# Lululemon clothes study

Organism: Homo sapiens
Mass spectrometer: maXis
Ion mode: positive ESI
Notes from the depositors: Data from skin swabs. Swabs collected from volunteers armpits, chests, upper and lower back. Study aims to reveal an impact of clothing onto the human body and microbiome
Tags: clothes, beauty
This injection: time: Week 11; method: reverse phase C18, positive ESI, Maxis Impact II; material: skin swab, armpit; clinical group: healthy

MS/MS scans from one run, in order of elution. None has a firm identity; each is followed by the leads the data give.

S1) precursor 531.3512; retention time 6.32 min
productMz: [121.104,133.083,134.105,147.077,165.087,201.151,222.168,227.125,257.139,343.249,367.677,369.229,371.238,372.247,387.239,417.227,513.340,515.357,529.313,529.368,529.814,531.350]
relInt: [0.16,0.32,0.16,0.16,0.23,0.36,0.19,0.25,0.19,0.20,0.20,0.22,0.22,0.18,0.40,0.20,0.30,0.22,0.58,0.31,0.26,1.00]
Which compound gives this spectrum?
Losses from the precursor: H2O to 513.340.

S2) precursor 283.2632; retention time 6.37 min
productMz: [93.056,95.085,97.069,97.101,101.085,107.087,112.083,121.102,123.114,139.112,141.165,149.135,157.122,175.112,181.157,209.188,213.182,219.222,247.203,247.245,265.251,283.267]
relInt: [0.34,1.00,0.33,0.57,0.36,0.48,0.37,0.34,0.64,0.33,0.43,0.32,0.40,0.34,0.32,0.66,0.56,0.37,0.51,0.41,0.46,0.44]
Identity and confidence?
Ion formula C18H35O2+; adduct and structure open. Much of the strong signal is not assigned to this ion.

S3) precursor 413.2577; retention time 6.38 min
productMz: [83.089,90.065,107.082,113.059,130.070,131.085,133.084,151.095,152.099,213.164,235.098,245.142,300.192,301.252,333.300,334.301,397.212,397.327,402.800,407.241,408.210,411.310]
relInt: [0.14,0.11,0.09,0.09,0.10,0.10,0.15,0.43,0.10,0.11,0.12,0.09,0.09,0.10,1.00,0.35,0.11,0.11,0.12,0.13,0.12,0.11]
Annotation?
Ion formula C19H41O7S+; adduct and structure open. A better scan would help confirm this. Much of the strong signal is not assigned to this ion.

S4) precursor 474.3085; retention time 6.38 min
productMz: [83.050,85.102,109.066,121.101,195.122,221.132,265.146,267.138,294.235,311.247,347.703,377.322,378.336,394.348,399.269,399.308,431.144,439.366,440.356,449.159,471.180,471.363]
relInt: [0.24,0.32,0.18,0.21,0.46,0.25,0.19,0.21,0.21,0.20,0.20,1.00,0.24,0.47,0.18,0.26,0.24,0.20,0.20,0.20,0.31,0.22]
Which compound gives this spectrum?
Fragments with one fitting formula: 85.102 C6H13+.

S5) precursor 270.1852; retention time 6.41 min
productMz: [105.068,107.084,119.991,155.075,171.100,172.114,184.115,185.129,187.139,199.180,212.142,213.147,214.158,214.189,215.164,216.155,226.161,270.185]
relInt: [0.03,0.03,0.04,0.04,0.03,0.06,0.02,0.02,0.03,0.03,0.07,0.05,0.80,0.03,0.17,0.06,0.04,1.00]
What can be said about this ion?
Best ion formula, uncertain: C18H24NO+. A better scan would help confirm this. Confidence 0.85.
Peaks:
  172.114: C12H14N+ loss of C6H10O
  212.142: C15H18N+ loss of C3H6O
  214.158: C15H20N+ loss of C3H4O
  226.161: C16H20N+ loss of C2H4O
  270.185: C18H24NO+ (precursor)
Chance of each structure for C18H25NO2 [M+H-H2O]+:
  Allylprodine, C=CCC1CN(C)CCC1(OC(=O)CC)c1ccccc1 0.18
  other 0.82

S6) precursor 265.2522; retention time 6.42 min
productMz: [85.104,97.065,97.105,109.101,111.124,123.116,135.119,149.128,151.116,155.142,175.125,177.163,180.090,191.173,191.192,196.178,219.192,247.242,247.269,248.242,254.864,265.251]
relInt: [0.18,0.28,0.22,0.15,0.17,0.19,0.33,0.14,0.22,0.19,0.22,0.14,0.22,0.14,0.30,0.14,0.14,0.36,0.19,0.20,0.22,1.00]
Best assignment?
Best ion formula, uncertain: C18H33O+. Much of the strong signal is not assigned to this ion.

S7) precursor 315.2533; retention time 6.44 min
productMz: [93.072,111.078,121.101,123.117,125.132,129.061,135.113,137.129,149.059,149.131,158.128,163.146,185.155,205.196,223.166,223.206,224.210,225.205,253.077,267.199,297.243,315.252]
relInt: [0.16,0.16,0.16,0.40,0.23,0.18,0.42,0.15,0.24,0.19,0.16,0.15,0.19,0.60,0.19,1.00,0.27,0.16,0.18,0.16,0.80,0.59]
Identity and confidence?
C18H35O4+; most likely C18H34O4 as [M+H]+. No structure assigned.

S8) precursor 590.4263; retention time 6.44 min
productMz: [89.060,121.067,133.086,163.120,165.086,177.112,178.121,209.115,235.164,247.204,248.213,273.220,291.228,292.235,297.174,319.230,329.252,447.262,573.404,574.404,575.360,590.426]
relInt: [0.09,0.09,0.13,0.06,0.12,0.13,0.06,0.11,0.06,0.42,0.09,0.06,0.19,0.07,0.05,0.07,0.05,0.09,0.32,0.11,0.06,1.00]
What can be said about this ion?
Likely CCCCCCCCCc1ccc(OCCOCCOCCOCCOCCOCCOCCOCCO)cc1 (C31H56O9, [M+NH4]+). Confidence 0.71.
Peaks:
  121.067: C8H9O+
  209.115: C12H17O3+
  247.204: C17H27O+ from *CCOc1ccc(CCCCCCCCC)cc1
  273.220: C19H29O+
  447.262: C22H39O9+ from *c1ccc(OCCOCCOCCOCCOCCOCCOCCOCCO)cc1
  573.404: C31H57O9+ loss of NH3
  590.426: C31H60NO9+ (precursor)
Chance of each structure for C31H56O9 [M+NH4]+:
  CCCCCCCCCc1ccc(OCCOCCOCCOCCOCCOCCOCCOCCO)cc1 0.71
  other 0.29
